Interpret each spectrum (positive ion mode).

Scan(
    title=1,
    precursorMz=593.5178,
    data=[(95.086,13,"C7H11+"),(109.102,10,"C8H13+"),(239.239,10,"C16H31O+"),(245.228,15,"C18H29+"),(263.239,15,"C18H31O+"),(313.277,100,"C19H37O3+"),(314.278,21),(337.275,79,"C21H37O3+"),(338.281,20),(575.500,21,"C37H67O4+ loss of H2O")]
)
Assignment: Tentative composition C37H69O5+. It comes off at 621 s.

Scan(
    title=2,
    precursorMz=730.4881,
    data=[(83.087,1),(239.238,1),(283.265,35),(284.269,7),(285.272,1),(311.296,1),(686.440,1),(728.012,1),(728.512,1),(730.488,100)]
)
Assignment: Formula candidates: C42H68NO9+ 0.12; C49H64NO4+ 0.11. It comes off at 695 s.

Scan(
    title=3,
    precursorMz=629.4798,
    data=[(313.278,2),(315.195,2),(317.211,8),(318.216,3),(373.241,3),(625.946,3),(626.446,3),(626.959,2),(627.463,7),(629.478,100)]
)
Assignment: Composition C37H66NaO6+; not identified further. This scan alone may not settle the call. It comes off at 627 s.

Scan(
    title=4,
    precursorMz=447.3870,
    data=[(107.086,8,"C8H11+"),(135.082,48,"C9H11O+"),(139.077,10,"C8H11O2+"),(163.077,52),(165.092,100,"C10H13O2+"),(166.094,12),(181.089,8),(205.125,8,"C13H17O2+"),(219.140,7,"C14H19O2+"),(429.374,13,"C29H49O2+ loss of H2O")]
)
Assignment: Likely formula C29H50O3 ([M+H]+, ion C29H51O3+). Class: Prenol lipids. Confidence 0.86. It comes off at 641 s.
Chance of each structure for C29H50O3 [M+H]+: 0.50 Tocopherylquinone, CC1=C(C)C(=O)C(CCC(C)(O)CCCC(C)CCCC(C)CCCC(C)C)=C(C)C1=O | 0.06 CC1=C(C)C(=O)C2(CCC(C)CCCC(C)CCCC(C)CCCC(C)C)OC2(C)C1=O | 0.06 CC1=C(C)C2=C(CCC(C)(CCCC(C)CCCC(C)CCCC(C)C)O2)C(C)(O)C1=O | 0.05 Cc1c(O)c(C)c2c(c1CO)OC(C)(CCCC(C)CCCC(C)CCCC(C)C)CC2 | 0.04 CC1=C(C)C(C)(O)C(=O)C2=C1OC(C)(CCCC(C)CCCC(C)CCCC(C)C)CC2 | 0.29 none of these

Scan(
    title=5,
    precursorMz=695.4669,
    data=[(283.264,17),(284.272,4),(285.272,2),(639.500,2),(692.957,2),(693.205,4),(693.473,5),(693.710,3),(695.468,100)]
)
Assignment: Formula candidates: C39H68O8P+ 0.19. It comes off at 683 s.

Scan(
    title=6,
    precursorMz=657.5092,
    data=[(283.262,3,"C18H35O2+"),(319.227,7),(339.290,3),(375.256,2,"C23H35O4+"),(377.267,2),(654.445,1),(655.497,8),(657.511,100,"precursor")]
)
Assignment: Composition C39H70NaO6+; not identified further. Class: Glycerolipids. Confidence 0.93. It comes off at 647 s.

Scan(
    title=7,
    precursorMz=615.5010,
    data=[(93.070,13,"C7H9+"),(95.085,14,"C7H11+"),(109.103,13,"C8H13+"),(161.131,13,"C12H17+"),(335.266,13),(337.275,27,"C21H37O3+"),(377.211,15),(479.372,18,"C29H51O5+"),(613.441,21),(615.499,100,"precursor")]
)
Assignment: Tentative composition C39H67O5+. Confidence 0.54. It comes off at 607 s.

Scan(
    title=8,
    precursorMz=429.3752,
    data=[(149.097,11,"C10H13O+"),(163.113,15,"C11H15O+"),(165.092,100,"C10H13O2+"),(166.095,13),(167.071,18),(177.092,19,"C11H13O2+"),(191.107,18,"C12H15O2+"),(205.123,16,"C13H17O2+"),(219.139,9,"C14H19O2+"),(429.375,14,"precursor")]
)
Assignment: Tentative composition C29H49O2+. Confidence 0.58. It comes off at 624 s.
Chance of each structure: 0.30 Cc1c(C)c2c(c(C)c1O)C=CC(C)(CCCC(C)CCCC(C)CCCC(C)C)O2 as [M+H]+ | 0.07 Tocopherylquinone, CC1=C(C)C(=O)C(CCC(C)(O)CCCC(C)CCCC(C)CCCC(C)C)=C(C)C1=O as [M+H-H2O]+ | 0.63 none of these

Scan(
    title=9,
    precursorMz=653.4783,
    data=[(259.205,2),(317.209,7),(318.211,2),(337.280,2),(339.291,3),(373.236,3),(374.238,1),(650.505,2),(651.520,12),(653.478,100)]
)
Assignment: Tentative composition C39H66NaO6+. This scan alone may not settle the call. It comes off at 612 s.

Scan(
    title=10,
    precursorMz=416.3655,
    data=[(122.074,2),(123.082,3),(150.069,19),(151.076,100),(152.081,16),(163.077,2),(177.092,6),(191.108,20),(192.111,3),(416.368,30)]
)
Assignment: Formula candidates: C26H46N3O+ 0.30. It comes off at 631 s.

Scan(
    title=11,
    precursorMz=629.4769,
    data=[(109.101,1),(249.220,2),(277.218,4,"C18H29O2+"),(313.274,2,"C19H37O3+"),(317.207,4,"C18H30NaO3+"),(339.285,2),(373.236,2,"C21H34NaO4+"),(615.499,2),(627.464,5),(629.477,100,"precursor")]
)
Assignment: Composition C37H66NaO6+; not identified further. This scan alone may not settle the call. Confidence 0.95. It comes off at 629 s.

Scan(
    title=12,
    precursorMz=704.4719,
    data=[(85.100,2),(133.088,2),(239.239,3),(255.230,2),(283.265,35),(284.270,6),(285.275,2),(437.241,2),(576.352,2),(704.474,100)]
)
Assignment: Fragments with one fitting formula: 85.100 C6H13+. Formula candidates: C40H66NO9+ 0.10. It comes off at 649 s.

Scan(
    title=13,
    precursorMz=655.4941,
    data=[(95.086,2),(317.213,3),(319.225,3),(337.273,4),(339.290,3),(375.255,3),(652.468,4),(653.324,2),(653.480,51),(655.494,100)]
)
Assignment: Tentative composition C39H68NaO6+. This scan alone may not settle the call. It comes off at 605 s.

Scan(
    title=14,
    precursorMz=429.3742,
    data=[(149.095,15,"C10H13O+"),(151.075,10,"C9H11O2+"),(163.113,11,"C11H15O+"),(165.092,100,"C10H13O2+"),(167.070,16),(177.089,14),(191.107,15,"C12H15O2+"),(205.126,13),(219.140,16,"C14H19O2+"),(429.375,13,"precursor")]
)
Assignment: Tentative composition C29H49O2+. Confidence 0.58. It comes off at 619 s.
Chance of each structure: 0.30 Cc1c(C)c2c(c(C)c1O)C=CC(C)(CCCC(C)CCCC(C)CCCC(C)C)O2 as [M+H]+ | 0.07 Tocopherylquinone, CC1=C(C)C(=O)C(CCC(C)(O)CCCC(C)CCCC(C)CCCC(C)C)=C(C)C1=O as [M+H-H2O]+ | 0.63 none of these

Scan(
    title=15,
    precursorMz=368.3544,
    data=[(282.318,100,"C19H40N+ loss of C4H6O2"),(283.320,19),(284.302,4),(308.338,7),(312.327,6,"C20H42NO+ loss of C3H4O"),(326.343,25,"C21H44NO+ loss of C2H2O"),(368.355,4,"precursor")]
)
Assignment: Likely formula C23H45NO2 ([M+H]+, ion C23H46NO2+). Confidence 0.74. It comes off at 609 s.

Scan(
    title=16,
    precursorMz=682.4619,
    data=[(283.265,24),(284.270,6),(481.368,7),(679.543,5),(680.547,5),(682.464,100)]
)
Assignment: Formula candidates: C48H60NO2+ 0.10. It comes off at 651 s.

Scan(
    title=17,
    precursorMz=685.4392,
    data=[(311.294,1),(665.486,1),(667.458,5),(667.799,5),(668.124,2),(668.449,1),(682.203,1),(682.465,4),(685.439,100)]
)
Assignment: Tentative composition C42H63NaO4P+. This ion alone may not settle the call. It comes off at 690 s.

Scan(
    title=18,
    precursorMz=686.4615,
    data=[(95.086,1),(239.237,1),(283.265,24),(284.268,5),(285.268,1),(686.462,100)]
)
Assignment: Formula candidates: C40H64NO8+ 0.14. It comes off at 702 s.

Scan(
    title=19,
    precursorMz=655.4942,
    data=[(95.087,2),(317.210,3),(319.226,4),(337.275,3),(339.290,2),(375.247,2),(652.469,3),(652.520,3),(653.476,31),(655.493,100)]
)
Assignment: Tentative composition C39H68NaO6+. This scan alone may not settle the call. It comes off at 606 s.

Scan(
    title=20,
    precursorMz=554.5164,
    data=[(256.265,37,"C16H34NO+"),(262.255,70,"C18H32N+"),(280.265,74,"C18H34NO+"),(281.268,20),(298.275,85,"C18H36NO2+"),(299.280,16),(316.285,40,"C18H38NO3+"),(518.496,20,"C34H64NO2+ loss of 2 H2O"),(536.508,100,"C34H66NO3+ loss of H2O"),(537.508,42)]
)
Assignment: A weak lead: Cer 34:1;O3, C34H67NO4, [M+H]+. Confidence 0.61. It comes off at 621 s.

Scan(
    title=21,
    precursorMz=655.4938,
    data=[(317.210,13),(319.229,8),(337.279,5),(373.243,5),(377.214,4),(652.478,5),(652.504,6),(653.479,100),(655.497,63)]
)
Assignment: Tentative composition C39H68NaO6+. This scan alone may not settle the call. It comes off at 608 s.

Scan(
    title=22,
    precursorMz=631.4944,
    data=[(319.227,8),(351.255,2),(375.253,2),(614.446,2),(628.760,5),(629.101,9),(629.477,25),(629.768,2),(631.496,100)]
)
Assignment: Composition C37H68NaO6+; not identified further. It comes off at 646 s.

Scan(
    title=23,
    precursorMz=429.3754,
    data=[(149.097,14,"C10H13O+"),(163.111,19,"C11H15O+"),(165.092,100,"C10H13O2+"),(167.070,9),(175.113,8,"C12H15O+"),(177.090,20,"C11H13O2+"),(191.106,17,"C12H15O2+"),(205.123,27,"C13H17O2+"),(247.170,10,"C16H23O2+"),(429.376,18,"precursor")]
)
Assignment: Composition C29H49O2+; not identified further. Class: Prenol lipids. This scan alone may not settle the call. Confidence 0.94. It comes off at 617 s.
Chance of each structure for C29H48O2 [M+H]+: 0.30 C=C(C)CCCC(C)CCCC(C)CCCC1(C)CCc2c(C)c(O)c(C)c(C)c2O1 | 0.03 C=C(C)C(CCC(C)CCCC(C)C)CCC1(C)CCc2c(C)c(O)c(C)c(C)c2O1 | 0.67 none of these

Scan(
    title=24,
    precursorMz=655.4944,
    data=[(317.209,5),(319.226,5),(335.261,3,"C21H35O3+"),(339.290,6),(340.294,2),(373.232,2,"C21H34NaO4+"),(375.254,3),(652.523,8),(653.481,10),(655.495,100,"precursor")]
)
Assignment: Tentative composition C39H68NaO6+. This scan alone may not settle the call. Confidence 0.73. It comes off at 625 s.

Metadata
Source given for the study: food metagenome
MS platform: maXis
Preparation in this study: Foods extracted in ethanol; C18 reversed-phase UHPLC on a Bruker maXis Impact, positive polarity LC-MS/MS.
Extract: ethanol
Material: food
Dose: 10x dilution
Method: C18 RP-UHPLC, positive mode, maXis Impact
Title: FOOD Project - Plate 1
